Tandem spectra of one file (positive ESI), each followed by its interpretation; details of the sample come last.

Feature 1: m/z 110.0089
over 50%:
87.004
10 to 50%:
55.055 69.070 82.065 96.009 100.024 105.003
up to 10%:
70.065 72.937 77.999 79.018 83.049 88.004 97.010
Reads as magnesium adduct ion (MgC3H4NO2+). A better scan would help confirm this. Retention 132 s.

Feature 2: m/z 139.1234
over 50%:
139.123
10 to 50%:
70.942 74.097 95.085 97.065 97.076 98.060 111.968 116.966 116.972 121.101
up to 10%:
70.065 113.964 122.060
Tentative composition C8H15N2+. This spectrum alone may not be enough to confirm it. Retention 133 s.

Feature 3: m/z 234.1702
over 50%:
111.044 [C6H7O2+] 111.081 [C7H11O+] 125.096 [C8H13O+] 153.091 [C9H13O2+ (loss of C2H11NO2)] 171.102 [C9H15O3+ (loss of C2H9NO)] 199.097
10 to 50%:
83.086 [C6H11+] 107.086 [C8H11+] 113.060 [C6H9O2+] 135.081 [C9H11O+ (loss of C2H13NO3)] 143.107 [C8H15O2+ (loss of C3H9NO2)] 163.076 181.086 217.107
Tentative composition C11H24NO4+. Retention 134 s.
Chance of each structure for C11H20O4 [M+NH4]+: 8-O-ethyl 1-O-methyl octanedioate, CCOC(=O)CCCCCCC(=O)OC: 0.17; azelaic acid monoethyl ester, CCOC(=O)CCCCCCCC(=O)O: 0.04; none of these: 0.79

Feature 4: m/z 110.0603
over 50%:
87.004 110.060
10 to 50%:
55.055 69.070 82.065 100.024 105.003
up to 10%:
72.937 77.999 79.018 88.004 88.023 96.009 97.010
Composition C6H8NO+; not identified further. A better scan would help confirm this. Some main peaks are unassigned, so the spectrum may be mixed. Retention 134 s.

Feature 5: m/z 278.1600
over 50%:
97.065 [C6H9O+] 115.076 [C6H11O2+]
10 to 50%:
57.034 [C3H5O+] 101.060 [C5H9O2+] 147.044 [C9H7O2+]
up to 10%:
80.948 84.081 98.068 109.065 [C7H9O+] 116.079 123.081 [C8H11O+] 125.060 [C7H9O2+] 149.023 [C8H5O3+] 177.055
C12H24NO6+; most likely C12H20O6 as [M+NH4]+. No structure assigned. Retention 135 s.

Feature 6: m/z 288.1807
over 50%:
86.097 [C5H12N+]
10 to 50%:
70.029 [C3H4NO+] 88.039 [C3H6NO2+] 90.977 132.102 [C6H14NO2+] 158.045 [C6H8NO4+] 169.086 [C9H13O3+] 201.124
up to 10%:
72.081 [C4H10N+] 97.065 [C6H9O+] 127.076 [C7H11O2+] 130.050 [C5H8NO3+] 220.935 225.124
Tentatively Asp-C10:0, CCCCCCCCCC(=O)NC(CC(=O)O)C(=O)O or a related isomer (C14H25NO5, [M+H]+). Class: Carboxylic acids and derivatives. Retention 135 s.

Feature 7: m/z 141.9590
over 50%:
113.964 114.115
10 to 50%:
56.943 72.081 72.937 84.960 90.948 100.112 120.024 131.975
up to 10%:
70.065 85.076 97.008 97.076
Reads as inorganic or metal-containing ion. Retention 137 s.

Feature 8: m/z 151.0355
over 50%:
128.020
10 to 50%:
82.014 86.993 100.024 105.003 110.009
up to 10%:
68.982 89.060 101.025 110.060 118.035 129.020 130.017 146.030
Reads as magnesium adduct ion (MgC5H7N2O2+). Retention 137 s.

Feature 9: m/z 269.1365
over 50%:
123.042 [C5H8NaO2+] 181.084 [C8H14NaO3+ (loss of C4H8O2)]
10 to 50%:
182.087 269.136 [C12H22NaO5+ precursor]
up to 10%:
80.948 84.081 86.096 91.889 95.047 [C4H8NaO+] 101.014 110.071 124.046 193.086 231.882
C12H22NaO5+; most likely C12H22O5 as [M+Na]+. No structure assigned. A better scan would help confirm this. Retention 138 s.

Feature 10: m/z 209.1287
over 50%:
153.139 [C9H17N2+ (loss of C2O2)] 181.134 [C10H17N2O+ (loss of CO)]
10 to 50%:
80.948 109.065 [C7H9O+] 113.071 [C5H9N2O+ (loss of C6H8O)] 124.112 [C8H14N+ (loss of C3H3NO2)] 154.142 168.077
up to 10%:
69.070 [C5H9+] 87.044 [C4H7O2+] 123.080 [C8H11O+ (loss of C3H6N2O)] 125.060 [C7H9O2+ (loss of C4H8N2)] 133.101 [C10H13+ (loss of CH4N2O2)] 165.091 [C10H13O2+ (loss of CH4N2)]
Tentative composition C11H17N2O2+. Retention 139 s.

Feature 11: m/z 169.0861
over 50%:
109.065 [C7H9O+ (loss of C2H4O2)]
10 to 50%:
81.070 [C6H9+ (loss of C3H4O3)] 111.044 [C6H7O2+ (loss of C3H6O)] 123.081 [C8H11O+ (loss of CH2O2)]
up to 10%:
79.054 [C6H7+ (loss of C3H6O3)] 100.112 110.068 125.108 126.055 127.076 [C7H11O2+ (loss of C2H2O)] 128.019 146.030 151.039 169.086 [C9H13O3+ precursor]
C9H13O3+; most likely C9H12O3 as [M+H]+. No structure assigned. Retention 139 s.
Chance of each structure for C9H12O3 [M+H]+: 3-methyl-2-(3-oxobutyl)-2H-furan-5-one, CC(=O)CCC1OC(=O)C=C1C: 0.09; 3,5-dimethyl-5-(2-oxopropyl)furan-2-one, CC(=O)CC1(C)C=C(C)C(=O)O1: 0.05; CC(=O)CCC1=C(C)COC1=O (in silico): 0.04; none of these: 0.82

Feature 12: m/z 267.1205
over 50%:
267.120 [C12H20NaO5+ precursor]
10 to 50%:
123.042 [C5H8NaO2+] 179.104 [C9H16NaO2+ (loss of C3H4O3)] 181.084 [C8H14NaO3+ (loss of C4H6O2)] 209.079 [C9H14NaO4+ (loss of C3H6O)]
up to 10%:
51.905 91.890 145.825 155.958 175.895 191.068 [C9H12NaO3+ (loss of C3H8O2)] 192.070 210.082 249.110 [C12H18NaO4+ (loss of H2O)]
C12H20NaO5+; most likely C12H20O5 as [M+Na]+. No structure assigned. Retention 140 s.

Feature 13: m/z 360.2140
over 50%:
86.097 [C5H12N+]
10 to 50%:
70.065 [C4H8N+] 72.081 [C4H10N+] 201.124 [C9H17N2O3+] 229.118 [C10H17N2O4+] 247.129 [C10H19N2O5+]
up to 10%:
74.097 [C4H12N+] 84.081 [C5H10N+] 87.100 116.071 [C5H10NO2+] 132.102 [C6H14NO2+] 169.086 [C9H13O3+] 183.113 [C9H15N2O2+] 291.689
Tentatively Leu-Asp-Ile, CCC(C)C(NC(=O)C(CC(=O)O)NC(=O)C(N)CC(C)C)C(=O)O or a related isomer (C16H29N3O6, [M+H]+). Retention 140 s.
Chance of each structure for C16H29N3O6 [M+H]+: Ile-Asp-Ile, CCC(C)C(N)C(=O)NC(CC(=O)O)C(=O)NC(C(=O)O)C(C)CC: 0.11; Leu-Asp-Leu, CC(C)CC(N)C(=O)NC(CC(=O)O)C(=O)NC(CC(C)C)C(=O)O: 0.08; Leu-Asp-Ile, CCC(C)C(NC(=O)C(CC(=O)O)NC(=O)C(N)CC(C)C)C(=O)O: 0.07; Ile-Asp-Leu, CCC(C)C(N)C(=O)NC(CC(=O)O)C(=O)NC(CC(C)C)C(=O)O: 0.06; none of these: 0.68

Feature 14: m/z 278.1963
over 50%:
97.065 [C6H9O+] 115.076 [C6H11O2+]
10 to 50%:
101.060 [C5H9O2+] 120.081 123.081 [C8H11O+] 125.060 [C7H9O2+]
up to 10%:
55.055 [C4H7+] 69.070 [C5H9+] 95.085 [C7H11+] 98.068 137.097 [C9H13O+] 143.071 [C7H11O3+] 149.023 215.128 [C11H19O4+ (loss of C2H9NO)]
C13H28NO5+; most likely C13H24O5 as [M+NH4]+. No structure assigned. Retention 141 s.

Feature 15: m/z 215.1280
over 50%:
97.065 [C6H9O+] 123.081 [C8H11O+ (loss of C3H8O3)]
10 to 50%:
69.070 [C5H9+] 80.948 95.086 [C7H11+] 99.044 [C5H7O2+] 121.101 [C9H13+ (loss of C2H6O4)] 215.128 [C11H19O4+ precursor]
up to 10%:
55.055 [C4H7+] 67.055 [C5H7+] 98.068 115.076 [C6H11O2+] 124.084 125.060 [C7H9O2+ (loss of C4H10O2)]
C11H19O4+; most likely C11H18O4 as [M+H]+. No structure assigned. Retention 141 s.

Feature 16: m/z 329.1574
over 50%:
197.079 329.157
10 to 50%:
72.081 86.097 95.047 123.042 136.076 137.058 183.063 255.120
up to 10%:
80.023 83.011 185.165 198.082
Small ions: 136.076 C8H10NO+, 86.097 C5H12N+, 72.081 C4H10N+. Retention 143 s.

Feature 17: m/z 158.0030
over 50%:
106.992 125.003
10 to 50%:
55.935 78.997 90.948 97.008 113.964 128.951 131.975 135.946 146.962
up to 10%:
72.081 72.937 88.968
Reads as iron adduct ion (FeC5H10O2+). A better scan would help confirm this. Retention 143 s.

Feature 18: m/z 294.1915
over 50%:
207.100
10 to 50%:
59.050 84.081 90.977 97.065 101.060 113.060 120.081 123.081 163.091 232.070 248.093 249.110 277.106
Tentative composition C13H28NO6+. A better scan would help confirm this. Some main peaks are unassigned, so the spectrum may be mixed. Retention 144 s.

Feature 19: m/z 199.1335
over 50%:
123.081 [C8H11O+ (loss of C3H8O2)]
10 to 50%:
97.065 [C6H9O+] 101.060 [C5H9O2+ (loss of C6H10O)] 106.992 121.101 [C9H13+ (loss of C2H6O3)] 125.003 128.951 131.975 146.961 158.003 158.962
up to 10%:
95.086 [C7H11+] 124.084 135.946
C11H19O3+; most likely C11H18O3 as [M+H]+. No structure assigned. Retention 144 s.

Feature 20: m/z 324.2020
over 50%:
97.065 [C6H9O+] 99.044 [C5H7O2+] 101.060 [C5H9O2+] 131.071 [C6H11O3+] 191.082
10 to 50%:
55.055 [C4H7+] 69.034 [C4H5O+] 70.065 71.049 [C4H7O+] 84.081 86.097 111.081 [C7H11O+] 113.060 [C6H9O2+] 307.128
C14H30NO7+; most likely C14H26O7 as [M+NH4]+. No structure assigned. Retention 144 s.

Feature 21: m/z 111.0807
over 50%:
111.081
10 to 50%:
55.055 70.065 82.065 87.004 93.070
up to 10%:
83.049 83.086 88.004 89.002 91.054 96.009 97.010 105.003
Mass differences fit H2O to 93.070, CO to 83.086, C2H4 to 83.049. Small ions: 93.070 C7H9+, 83.086 C6H11+, 83.049 C5H7O+, 82.065 C5H8N+, 70.065 C4H8N+, 55.055 C4H7+. Retention 145 s.

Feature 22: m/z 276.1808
over 50%:
97.065 [C6H9O+] 115.076 [C6H11O2+] 123.081 [C8H11O+]
10 to 50%:
91.890 99.044 [C5H7O2+] 101.060 [C5H9O2+] 111.080 [C7H11O+] 125.060 [C7H9O2+] 137.097 [C9H13O+] 139.076 [C8H11O2+] 155.107 [C9H15O2+] 165.091 [C10H13O2+] 181.123 [C11H17O2+ (loss of C2H9NO3)] 241.107
Tentative composition C13H26NO5+. Retention 146 s.

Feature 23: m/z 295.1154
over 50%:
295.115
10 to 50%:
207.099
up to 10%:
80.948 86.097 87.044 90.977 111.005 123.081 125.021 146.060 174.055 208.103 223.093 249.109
Mass differences fit CH2O2 to 249.109. Small ions: 123.081 C8H11O+, 87.044 C4H7O2+, 86.097 C5H12N+. Retention 146 s.

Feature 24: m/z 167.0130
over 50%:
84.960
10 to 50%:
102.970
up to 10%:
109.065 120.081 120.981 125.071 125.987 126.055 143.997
Reads as inorganic or metal-containing ion. Retention 148 s.

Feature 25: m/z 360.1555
over 50%:
70.029 [C3H4NO+] 189.103 [C11H13N2O+] 215.139 217.097 [C12H13N2O2+] 245.092 [C13H13N2O3+]
10 to 50%:
70.065 [C4H8N+] 84.081 [C5H10N+] 86.097 [C5H12N+] 116.071 [C5H10NO2+] 120.081 [C8H10N+] 146.097 [C10H12N+] 170.118 [C9H16NO2+] 172.076 [C11H10NO+] 360.155 [C18H22N3O5+ precursor]
Tentative composition C18H22N3O5+. This ion alone may not settle the call. Retention 148 s.

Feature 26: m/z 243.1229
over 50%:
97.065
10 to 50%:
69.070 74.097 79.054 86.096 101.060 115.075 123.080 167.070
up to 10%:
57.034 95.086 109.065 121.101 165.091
Mass differences fit C6H10O4 to 97.065. Small ions: 123.080 C8H11O+, 121.101 C9H13+, 115.075 C6H11O2+, 109.065 C7H9O+, 101.060 C5H9O2+, 97.065 C6H9O+, 95.086 C7H11+, 86.096 C5H12N+, 79.054 C6H7+, 74.097 C4H12N+, 69.070 C5H9+, 57.034 C3H5O+. Retention 148 s.

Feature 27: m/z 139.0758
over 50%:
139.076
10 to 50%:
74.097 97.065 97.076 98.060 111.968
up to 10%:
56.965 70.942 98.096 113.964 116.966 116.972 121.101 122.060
Mass differences fit C2H2O to 97.065. Small ions: 98.060 C5H8NO+, 97.076 C5H9N2+, 97.065 C6H9O+, 74.097 C4H12N+. Retention 149 s.

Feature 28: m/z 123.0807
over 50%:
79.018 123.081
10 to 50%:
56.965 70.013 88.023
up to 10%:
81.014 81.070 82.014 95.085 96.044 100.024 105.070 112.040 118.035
Composition C8H11O+; not identified further. May be an in-source fragment. Retention 150 s.

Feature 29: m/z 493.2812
over 50%:
155.118 [C8H15N2O+] 251.070 [C16H11O3+] 265.086 [C17H13O3+] 493.281 [C28H37N4O4+ precursor]
10 to 50%:
84.081 [C5H10N+] 98.096 [C6H12N+] 100.076 [C5H10NO+] 112.112 [C7H14N+] 119.049 [C8H7O+] 120.057 [C8H8O+•] 129.139 [C7H17N2+] 212.176 [C11H22N3O+] 229.202 [C11H25N4O+] 266.089
Tentatively O=C1C2c3cc(ccc3OC2c2ccc(O)cc2)C2CC(O)=NCCCN1CCCCNCCCN2 or a related isomer (C28H36N4O4, [M+H]+). Retention 151 s.
Chance of each structure for C28H36N4O4 [M+H]+: O=C1C2c3cc(ccc3OC2c2ccc(O)cc2)C2CC(O)=NCCCN1CCCCNCCCN2: 0.35; O=C1CC2NCCCNCCCCN(CCCN1)C(=O)C=Cc1ccc(O)c(c1)Oc1ccc2cc1: 0.12; O=C1CC2NCCCNCCCCN(CCCN1)C(=O)C1c3c(cccc32)OC1c1ccc(O)cc1: 0.11; O=C1CC2NCCCCNCCCN(CCCN1)C(=O)C1c3cc2ccc3OC1c1ccc(O)cc1: 0.06; none of these: 0.36

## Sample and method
Organism or sample type: Mus musculus
Instrument: Q Exactive
Preparation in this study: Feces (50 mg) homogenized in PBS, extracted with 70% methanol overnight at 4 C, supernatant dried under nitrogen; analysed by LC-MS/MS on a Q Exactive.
Treatment: mono-colonized with Acinetobacter lwoffii
Material: feces
Study: Mono-Colonized GF Reporter Mice
Tags: Germ-free, Mouse
